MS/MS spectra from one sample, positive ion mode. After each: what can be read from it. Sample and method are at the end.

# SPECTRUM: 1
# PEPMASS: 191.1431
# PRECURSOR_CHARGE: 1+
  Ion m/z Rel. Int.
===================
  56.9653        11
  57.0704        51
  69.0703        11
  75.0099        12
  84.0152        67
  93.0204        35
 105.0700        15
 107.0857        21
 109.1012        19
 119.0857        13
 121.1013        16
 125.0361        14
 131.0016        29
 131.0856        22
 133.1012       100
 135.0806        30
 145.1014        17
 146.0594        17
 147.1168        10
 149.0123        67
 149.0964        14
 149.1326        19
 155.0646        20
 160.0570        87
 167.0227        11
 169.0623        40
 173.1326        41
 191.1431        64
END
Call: The ion is C13H19O+. RT = 133 s

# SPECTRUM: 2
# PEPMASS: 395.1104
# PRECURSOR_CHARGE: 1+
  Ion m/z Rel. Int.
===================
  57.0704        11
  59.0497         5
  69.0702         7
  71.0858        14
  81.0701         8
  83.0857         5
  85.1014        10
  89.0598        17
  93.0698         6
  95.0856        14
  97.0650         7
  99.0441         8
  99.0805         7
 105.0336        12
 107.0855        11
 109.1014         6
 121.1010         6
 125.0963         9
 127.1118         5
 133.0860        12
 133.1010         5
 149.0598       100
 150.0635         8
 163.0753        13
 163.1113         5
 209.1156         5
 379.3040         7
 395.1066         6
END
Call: By mass alone: 121.1010 C9H13+, 109.1014 C8H13+, 107.0855 C8H11+, 95.0856 C7H11+, 93.0698 C7H9+, 89.0598 C4H9O2+, 85.1014 C6H13+, 83.0857 C6H11+, 81.0701 C6H9+, 71.0858 C5H11+, 69.0702 C5H9+, 57.0704 C4H9+. Possible markers: 89.0598 (polyethylene glycol unit). Formula candidates: C20H20NaO7+ 0.15; C22H19O7+ 0.13. RT = 241 s

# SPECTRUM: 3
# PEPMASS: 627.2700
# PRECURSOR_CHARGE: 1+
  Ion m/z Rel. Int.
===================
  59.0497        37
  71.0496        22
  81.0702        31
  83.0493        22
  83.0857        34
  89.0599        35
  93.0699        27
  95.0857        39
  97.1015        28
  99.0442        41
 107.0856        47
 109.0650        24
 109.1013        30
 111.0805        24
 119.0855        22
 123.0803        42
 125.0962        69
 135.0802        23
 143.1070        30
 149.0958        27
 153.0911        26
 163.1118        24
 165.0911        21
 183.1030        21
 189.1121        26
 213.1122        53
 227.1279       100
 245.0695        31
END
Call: The ion is C36H39N2O8+. This scan alone may not settle the call. RT = 214 s.
Candidates for C18H19NO4 [2M+H]+, with the chance of each: Coumarin 314, CCOC(=O)c1cc2cc3c4c(c2oc1=O)CCCN4CCC3 0.30; other 0.70
Peaks: 245.0695 C16H9N2O+; 227.1279 C12H19O4+; 213.1122 C11H17O4+; 189.1121 C9H17O4+; 183.1030 C10H15O3+; 165.0911 C10H13O2+; 163.1118 C11H15O+; 153.0911 C9H13O2+; 149.0958 C10H13O+; 143.1070 C8H15O2+; 135.0802 C9H11O+; 125.0962 C8H13O+; 123.0803 C8H11O+; 119.0855 C9H11+; 111.0805 C7H11O+; 109.1013 C8H13+; 109.0650 C7H9O+; 107.0856 C8H11+; 99.0442 C5H7O2+; 97.1015 C7H13+; 95.0857 C7H11+; 93.0699 C7H9+; 83.0857 C6H11+; 83.0493 C5H7O+; 81.0702 C6H9+; 71.0496 C4H7O+; 59.0497 C3H7O+

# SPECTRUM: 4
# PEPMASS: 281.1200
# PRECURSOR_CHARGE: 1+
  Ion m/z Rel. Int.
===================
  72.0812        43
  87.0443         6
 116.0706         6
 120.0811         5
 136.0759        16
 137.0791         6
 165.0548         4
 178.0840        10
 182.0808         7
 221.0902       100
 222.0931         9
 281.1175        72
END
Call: By mass alone: 116.0706 C5H10NO2+, 87.0443 C4H7O2+, 72.0812 C4H10N+. RT = 35 s

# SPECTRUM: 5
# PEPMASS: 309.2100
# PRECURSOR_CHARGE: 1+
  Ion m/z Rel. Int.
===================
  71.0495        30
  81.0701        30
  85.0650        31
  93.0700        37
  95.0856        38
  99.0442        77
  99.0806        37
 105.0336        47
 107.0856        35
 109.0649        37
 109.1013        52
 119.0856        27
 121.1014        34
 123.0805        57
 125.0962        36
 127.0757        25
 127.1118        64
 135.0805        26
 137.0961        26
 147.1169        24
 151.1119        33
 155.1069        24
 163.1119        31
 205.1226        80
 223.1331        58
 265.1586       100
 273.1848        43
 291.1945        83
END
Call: By mass alone: 147.1169 C11H15+, 121.1014 C9H13+, 119.0856 C9H11+, 109.1013 C8H13+, 107.0856 C8H11+, 95.0856 C7H11+, 93.0700 C7H9+, 81.0701 C6H9+. RT = 181 s

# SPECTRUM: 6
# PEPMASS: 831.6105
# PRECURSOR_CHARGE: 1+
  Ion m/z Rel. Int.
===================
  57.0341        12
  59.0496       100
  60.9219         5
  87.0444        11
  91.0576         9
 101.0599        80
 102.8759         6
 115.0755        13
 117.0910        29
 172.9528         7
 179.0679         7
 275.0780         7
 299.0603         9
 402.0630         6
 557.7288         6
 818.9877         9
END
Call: By mass alone: 87.0444 C4H7O2+, 59.0496 C3H7O+, 57.0341 C3H5O+. RT = 384 s

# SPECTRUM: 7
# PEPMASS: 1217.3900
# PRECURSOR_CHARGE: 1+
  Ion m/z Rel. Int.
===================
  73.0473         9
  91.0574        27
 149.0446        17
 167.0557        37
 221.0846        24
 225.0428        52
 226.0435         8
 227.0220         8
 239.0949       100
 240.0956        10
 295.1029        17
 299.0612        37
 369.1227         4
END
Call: Likely siloxane background ion. RT = 354 s

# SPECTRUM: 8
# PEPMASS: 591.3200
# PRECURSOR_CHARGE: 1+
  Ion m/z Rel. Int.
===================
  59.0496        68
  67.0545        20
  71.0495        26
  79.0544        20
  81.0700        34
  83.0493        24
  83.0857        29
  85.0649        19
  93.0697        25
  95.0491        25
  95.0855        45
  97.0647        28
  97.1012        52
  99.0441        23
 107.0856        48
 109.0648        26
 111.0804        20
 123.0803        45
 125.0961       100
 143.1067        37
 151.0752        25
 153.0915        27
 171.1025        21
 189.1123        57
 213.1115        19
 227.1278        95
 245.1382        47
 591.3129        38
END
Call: By mass alone: 107.0856 C8H11+, 97.1012 C7H13+, 95.0855 C7H11+, 93.0697 C7H9+, 83.0857 C6H11+, 81.0700 C6H9+, 79.0544 C6H7+, 67.0545 C5H7+, 59.0496 C3H7O+. Formula candidates: C25H51O15+ 0.38. RT = 197 s

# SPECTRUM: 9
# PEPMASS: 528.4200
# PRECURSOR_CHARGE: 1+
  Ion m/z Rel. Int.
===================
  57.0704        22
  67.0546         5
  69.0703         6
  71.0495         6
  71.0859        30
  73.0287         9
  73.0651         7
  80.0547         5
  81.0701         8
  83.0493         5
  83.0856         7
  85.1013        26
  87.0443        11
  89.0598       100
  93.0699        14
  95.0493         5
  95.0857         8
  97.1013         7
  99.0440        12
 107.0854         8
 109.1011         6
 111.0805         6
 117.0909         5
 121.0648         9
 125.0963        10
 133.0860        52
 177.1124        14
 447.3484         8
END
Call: By mass alone: 109.1011 C8H13+, 107.0854 C8H11+, 97.1013 C7H13+, 95.0857 C7H11+, 93.0699 C7H9+, 89.0598 C4H9O2+, 87.0443 C4H7O2+, 85.1013 C6H13+, 83.0856 C6H11+, 81.0701 C6H9+, 73.0287 C3H5O2+, 71.0859 C5H11+, 69.0703 C5H9+, 57.0704 C4H9+. Possible markers: 89.0598 (polyethylene glycol unit). RT = 250 s

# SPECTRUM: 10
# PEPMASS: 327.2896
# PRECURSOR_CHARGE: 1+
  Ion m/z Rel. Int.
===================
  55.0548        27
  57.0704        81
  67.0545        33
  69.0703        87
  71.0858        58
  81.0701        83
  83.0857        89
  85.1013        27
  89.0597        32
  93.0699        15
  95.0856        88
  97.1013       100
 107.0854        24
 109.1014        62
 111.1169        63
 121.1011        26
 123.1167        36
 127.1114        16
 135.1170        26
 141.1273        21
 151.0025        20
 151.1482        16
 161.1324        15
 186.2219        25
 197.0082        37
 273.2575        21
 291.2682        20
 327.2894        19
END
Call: Likely formula C20H38O3 ([M+H]+, ion C20H39O3+). RT = 299 s.
Candidates for C20H38O3 [M+H]+, with the chance of each: ethyl 8-(3-octyloxiran-2-yl)octanoate, CCCCCCCCC1OC1CCCCCCCC(=O)OCC 0.10; other 0.90
Peaks: 327.2894 C20H39O3+ precursor; 291.2682 C20H35O+ (loss of 2 H2O); 273.2575 C20H33+ (loss of 3 H2O); 161.1324 C12H17+; 151.1482 C11H19+; 141.1273 C9H17O+; 135.1170 C10H15+; 127.1114 C8H15O+; 123.1167 C9H15+; 121.1011 C9H13+; 111.1169 C8H15+; 109.1014 C8H13+; 107.0854 C8H11+; 97.1013 C7H13+; 95.0856 C7H11+; 93.0699 C7H9+; 85.1013 C6H13+; 83.0857 C6H11+; 81.0701 C6H9+; 71.0858 C5H11+; 69.0703 C5H9+; 67.0545 C5H7+; 57.0704 C4H9+; 55.0548 C4H7+

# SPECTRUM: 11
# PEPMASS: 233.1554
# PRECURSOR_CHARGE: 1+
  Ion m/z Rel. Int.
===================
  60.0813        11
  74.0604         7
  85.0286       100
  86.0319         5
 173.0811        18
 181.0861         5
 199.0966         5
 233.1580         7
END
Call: By mass alone: 85.0286 C4H5O2+. Possible markers: 85.0286 (the acylcarnitine marker). RT = 42 s

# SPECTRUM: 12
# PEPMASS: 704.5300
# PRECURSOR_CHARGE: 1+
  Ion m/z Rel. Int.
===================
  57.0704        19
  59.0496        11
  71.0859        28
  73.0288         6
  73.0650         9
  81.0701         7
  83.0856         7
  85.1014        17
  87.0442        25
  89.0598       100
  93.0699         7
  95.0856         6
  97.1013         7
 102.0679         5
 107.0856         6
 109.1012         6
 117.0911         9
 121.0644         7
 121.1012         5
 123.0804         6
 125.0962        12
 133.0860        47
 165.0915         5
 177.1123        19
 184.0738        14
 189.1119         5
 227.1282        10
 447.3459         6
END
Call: By mass alone: 121.1012 C9H13+, 109.1012 C8H13+, 107.0856 C8H11+, 97.1013 C7H13+, 95.0856 C7H11+, 93.0699 C7H9+, 89.0598 C4H9O2+, 87.0442 C4H7O2+, 85.1014 C6H13+, 83.0856 C6H11+, 81.0701 C6H9+, 73.0288 C3H5O2+, 71.0859 C5H11+, 59.0496 C3H7O+, 57.0704 C4H9+. Possible markers: 89.0598 (polyethylene glycol unit). Formula candidates: C38H74NO10+ 0.31. RT = 248 s

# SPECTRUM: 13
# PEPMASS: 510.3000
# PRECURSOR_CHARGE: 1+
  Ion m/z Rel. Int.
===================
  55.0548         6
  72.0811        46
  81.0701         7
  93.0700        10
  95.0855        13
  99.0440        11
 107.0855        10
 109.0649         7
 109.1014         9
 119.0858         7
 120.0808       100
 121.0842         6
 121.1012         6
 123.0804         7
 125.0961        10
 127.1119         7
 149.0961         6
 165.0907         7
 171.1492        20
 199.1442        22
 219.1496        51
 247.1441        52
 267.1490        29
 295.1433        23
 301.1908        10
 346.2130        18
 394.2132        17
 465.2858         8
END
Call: By mass alone: 121.1012 C9H13+, 120.0808 C8H10N+, 119.0858 C9H11+, 109.1014 C8H13+, 107.0855 C8H11+, 95.0855 C7H11+, 93.0700 C7H9+, 81.0701 C6H9+, 72.0811 C4H10N+, 55.0548 C4H7+. Possible markers: 120.0808 (phenylalanine immonium). RT = 229 s

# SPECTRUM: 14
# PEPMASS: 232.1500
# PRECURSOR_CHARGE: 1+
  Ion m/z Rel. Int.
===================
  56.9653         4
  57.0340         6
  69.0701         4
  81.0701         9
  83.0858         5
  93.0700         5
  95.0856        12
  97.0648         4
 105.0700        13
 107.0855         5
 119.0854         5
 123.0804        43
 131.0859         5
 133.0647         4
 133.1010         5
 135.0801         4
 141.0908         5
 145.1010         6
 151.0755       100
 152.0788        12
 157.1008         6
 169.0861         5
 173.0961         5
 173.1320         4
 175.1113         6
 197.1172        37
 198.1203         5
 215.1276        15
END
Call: By mass alone: 81.0701 C6H9+, 57.0340 C3H5O+. RT = 160 s

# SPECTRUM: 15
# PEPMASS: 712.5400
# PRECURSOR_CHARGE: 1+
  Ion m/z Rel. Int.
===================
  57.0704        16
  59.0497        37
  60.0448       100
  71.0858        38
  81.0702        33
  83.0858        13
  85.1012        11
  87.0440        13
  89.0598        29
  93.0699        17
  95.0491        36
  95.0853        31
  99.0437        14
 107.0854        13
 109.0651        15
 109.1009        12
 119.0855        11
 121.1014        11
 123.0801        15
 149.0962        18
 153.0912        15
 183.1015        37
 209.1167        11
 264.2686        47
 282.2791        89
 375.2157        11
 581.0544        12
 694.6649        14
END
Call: A weak lead: HexCer 34:3;O3, C40H73NO9, [M+H]+. This scan alone may not settle the call. RT = 349 s.
Peaks: 375.2157 C22H31O5+; 282.2791 C18H36NO+; 264.2686 C18H34N+; 209.1167 C12H17O3+; 183.1015 C10H15O3+; 153.0912 C9H13O2+; 149.0962 C10H13O+; 123.0801 C8H11O+; 121.1014 C9H13+; 119.0855 C9H11+; 109.1009 C8H13+; 109.0651 C7H9O+; 107.0854 C8H11+; 99.0437 C5H7O2+; 95.0853 C7H11+; 95.0491 C6H7O+; 93.0699 C7H9+; 87.0440 C4H7O2+; 85.1012 C6H13+; 83.0858 C6H11+; 81.0702 C6H9+; 71.0858 C5H11+; 60.0448 C2H6NO+; 59.0497 C3H7O+; 57.0704 C4H9+

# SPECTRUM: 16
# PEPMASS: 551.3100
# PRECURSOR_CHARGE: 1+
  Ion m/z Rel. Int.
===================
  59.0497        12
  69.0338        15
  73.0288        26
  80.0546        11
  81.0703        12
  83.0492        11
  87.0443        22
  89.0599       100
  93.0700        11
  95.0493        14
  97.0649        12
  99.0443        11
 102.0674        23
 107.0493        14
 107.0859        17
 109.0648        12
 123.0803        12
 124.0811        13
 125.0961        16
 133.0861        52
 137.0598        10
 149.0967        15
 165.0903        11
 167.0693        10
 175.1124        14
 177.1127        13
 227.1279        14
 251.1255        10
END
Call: By mass alone: 107.0859 C8H11+, 93.0700 C7H9+, 89.0599 C4H9O2+, 87.0443 C4H7O2+, 81.0703 C6H9+, 73.0288 C3H5O2+, 59.0497 C3H7O+. Possible markers: 89.0599 (polyethylene glycol unit). RT = 165 s

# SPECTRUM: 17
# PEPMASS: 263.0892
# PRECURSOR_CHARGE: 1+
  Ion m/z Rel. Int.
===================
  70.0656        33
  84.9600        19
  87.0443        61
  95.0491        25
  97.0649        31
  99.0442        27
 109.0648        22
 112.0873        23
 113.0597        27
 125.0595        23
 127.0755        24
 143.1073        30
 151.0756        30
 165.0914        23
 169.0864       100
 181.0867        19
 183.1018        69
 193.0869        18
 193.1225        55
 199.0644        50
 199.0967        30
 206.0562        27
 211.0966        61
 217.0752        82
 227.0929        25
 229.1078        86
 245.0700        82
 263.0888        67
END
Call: By mass alone: 87.0443 C4H7O2+, 70.0656 C4H8N+. Possible markers: 70.0656 (proline immonium). RT = 56 s

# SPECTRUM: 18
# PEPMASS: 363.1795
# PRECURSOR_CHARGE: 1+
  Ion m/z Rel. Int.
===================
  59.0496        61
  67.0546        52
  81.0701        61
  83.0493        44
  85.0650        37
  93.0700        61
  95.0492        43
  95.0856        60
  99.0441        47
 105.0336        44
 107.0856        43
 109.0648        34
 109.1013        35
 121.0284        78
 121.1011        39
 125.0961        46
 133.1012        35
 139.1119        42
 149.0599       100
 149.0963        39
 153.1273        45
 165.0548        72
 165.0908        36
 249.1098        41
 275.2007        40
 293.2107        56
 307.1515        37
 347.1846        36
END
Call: Likely formula C20H26O6 ([M+H]+, ion C20H27O6+). RT = 157 s.
Peaks: 275.2007 C18H27O2+ (loss of C2O4); 165.0908 C10H13O2+; 165.0548 C9H9O3+; 153.1273 C10H17O+; 149.0963 C10H13O+; 149.0599 C9H9O2+; 139.1119 C9H15O+; 133.1012 C10H13+; 125.0961 C8H13O+; 121.1011 C9H13+; 121.0284 C7H5O2+; 109.1013 C8H13+; 109.0648 C7H9O+; 107.0856 C8H11+; 105.0336 C7H5O+; 99.0441 C5H7O2+; 95.0856 C7H11+; 95.0492 C6H7O+; 93.0700 C7H9+; 85.0650 C5H9O+; 83.0493 C5H7O+; 81.0701 C6H9+; 67.0546 C5H7+; 59.0496 C3H7O+

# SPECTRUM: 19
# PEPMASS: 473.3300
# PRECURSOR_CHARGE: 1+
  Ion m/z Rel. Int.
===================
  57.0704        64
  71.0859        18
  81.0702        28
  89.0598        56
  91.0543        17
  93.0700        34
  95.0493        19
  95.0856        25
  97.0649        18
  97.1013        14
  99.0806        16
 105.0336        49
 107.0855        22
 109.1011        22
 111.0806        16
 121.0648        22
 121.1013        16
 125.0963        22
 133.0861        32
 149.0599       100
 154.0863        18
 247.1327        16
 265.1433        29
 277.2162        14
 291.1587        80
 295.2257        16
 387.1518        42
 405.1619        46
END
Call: By mass alone: 121.1013 C9H13+, 109.1011 C8H13+, 107.0855 C8H11+, 97.1013 C7H13+, 95.0856 C7H11+, 93.0700 C7H9+, 91.0543 C7H7+, 89.0598 C4H9O2+, 81.0702 C6H9+, 71.0859 C5H11+, 57.0704 C4H9+. Possible markers: 91.0543 (benzyl or tropylium), 89.0598 (polyethylene glycol unit). RT = 249 s

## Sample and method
Source: Homo sapiens
Mass spectrometer: Q Exactive
This injection: material: oral cavity swab; time: day 5; extract: ethanol-water (9:1); method: C18 reverse phase, positive ESI, Q Exactive
MassIVE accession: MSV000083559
